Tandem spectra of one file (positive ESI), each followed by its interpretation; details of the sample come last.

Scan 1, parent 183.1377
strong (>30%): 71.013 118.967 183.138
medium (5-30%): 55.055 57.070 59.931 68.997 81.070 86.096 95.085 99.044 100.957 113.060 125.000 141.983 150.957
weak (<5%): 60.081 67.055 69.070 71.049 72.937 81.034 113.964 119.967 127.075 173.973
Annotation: By mass alone: 113.060 C6H9O2+, 99.044 C5H7O2+, 95.085 C7H11+, 81.070 C6H9+, 71.013 C3H3O2+, 57.070 C4H9+, 55.055 C4H7+. RT 6.8 min.

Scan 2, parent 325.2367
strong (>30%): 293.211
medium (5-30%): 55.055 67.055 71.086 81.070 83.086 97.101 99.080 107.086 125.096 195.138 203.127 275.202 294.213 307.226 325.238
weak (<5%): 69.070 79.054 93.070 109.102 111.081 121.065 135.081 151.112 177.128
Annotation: Tentatively the lipid FA 18:3;O2 methyl ester (C19H32O4, [M+H]+). RT 6.8 min.
Peak formulas, by exact mass: m/z 55.055 C4H7+; m/z 67.055 C5H7+; m/z 71.086 C5H11+; m/z 81.070 C6H9+; m/z 83.086 C6H11+; m/z 97.101 C7H13+; m/z 99.080 C6H11O+; m/z 107.086 C8H11+; m/z 125.096 C8H13O+; m/z 195.138 C12H19O2+ loss of C7H14O2; m/z 203.127 C10H19O4+ loss of C9H14; m/z 293.211 C18H29O3+ loss of CH4O; m/z 307.226 C19H31O3+ loss of H2O; m/z 325.238 C19H33O4+ precursor

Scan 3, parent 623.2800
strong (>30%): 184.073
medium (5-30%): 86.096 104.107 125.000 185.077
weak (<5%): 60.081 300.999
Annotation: By mass alone: 104.107 C5H14NO+, 86.096 C5H12N+. RT 6.8 min.

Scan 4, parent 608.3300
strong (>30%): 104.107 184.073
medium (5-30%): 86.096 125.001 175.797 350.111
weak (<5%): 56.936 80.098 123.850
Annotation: Ranked ion formulas (unconfirmed): C32H47N3NaO7+ (score 0.10, explains 69%). By mass alone: 104.107 C5H14NO+, 86.096 C5H12N+. RT 6.8 min.

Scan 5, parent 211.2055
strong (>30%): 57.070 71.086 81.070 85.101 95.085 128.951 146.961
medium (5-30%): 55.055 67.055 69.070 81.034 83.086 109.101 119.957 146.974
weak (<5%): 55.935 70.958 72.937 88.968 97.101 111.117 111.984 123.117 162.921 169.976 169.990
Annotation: Likely Myristic acid, CCCCCCCCCCCCCC(=O)O or a close isomer (C14H28O2, [M+H-H2O]+). Class: Fatty Acyls. RT 6.9 min.
Peak formulas, by exact mass: m/z 55.055 C4H7+ loss of C10H20O; m/z 57.070 C4H9+ loss of C10H18O; m/z 67.055 C5H7+ loss of C9H20O; m/z 69.070 C5H9+ loss of C9H18O; m/z 71.086 C5H11+ loss of C9H16O; m/z 81.070 C6H9+ loss of C8H18O; m/z 83.086 C6H11+ loss of C8H16O; m/z 85.101 C6H13+ loss of C8H14O; m/z 95.085 C7H11+ loss of C7H16O; m/z 109.101 C8H13+ loss of C6H14O; m/z 123.117 C9H15+ loss of C5H12O
Ranked candidates for C14H28O2 [M+H-H2O]+: Myristic acid, CCCCCCCCCCCCCC(=O)O (74%); 1-hydroxytetradecan-4-one, CCCCCCCCCCC(=O)CCCO (5%); not listed (21%)

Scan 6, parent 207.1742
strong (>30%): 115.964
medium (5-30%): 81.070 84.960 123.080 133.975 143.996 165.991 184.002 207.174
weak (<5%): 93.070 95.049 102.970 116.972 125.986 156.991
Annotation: Ion formula C14H23O+; adduct and structure open. This scan alone may not settle the call. Much of the strong signal is not assigned to this ion. RT 6.9 min.

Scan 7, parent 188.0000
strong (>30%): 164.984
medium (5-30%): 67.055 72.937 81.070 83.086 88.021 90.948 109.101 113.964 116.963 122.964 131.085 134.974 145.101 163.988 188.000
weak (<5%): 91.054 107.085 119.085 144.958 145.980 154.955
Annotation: Reads as iron adduct ion (FeC5H10NO3+). RT 6.9 min.

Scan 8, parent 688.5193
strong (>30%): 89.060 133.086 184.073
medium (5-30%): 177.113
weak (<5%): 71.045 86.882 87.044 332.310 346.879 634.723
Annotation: By mass alone: 133.086 C6H13O3+, 89.060 C4H9O2+. RT 6.9 min.

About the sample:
Species: Mus musculus
Mass spectrometer: Q Exactive
Preparation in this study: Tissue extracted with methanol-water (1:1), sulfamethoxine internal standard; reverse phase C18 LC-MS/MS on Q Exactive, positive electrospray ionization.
Run details: sex: female; method: C18 reverse phase, positive ESI, Q Exactive; material: adrenal gland; extract: methanol-water (1:1)
Data set: ABX 3D Mouse Plates 17-21
Tags: Antibiotics, mouse models
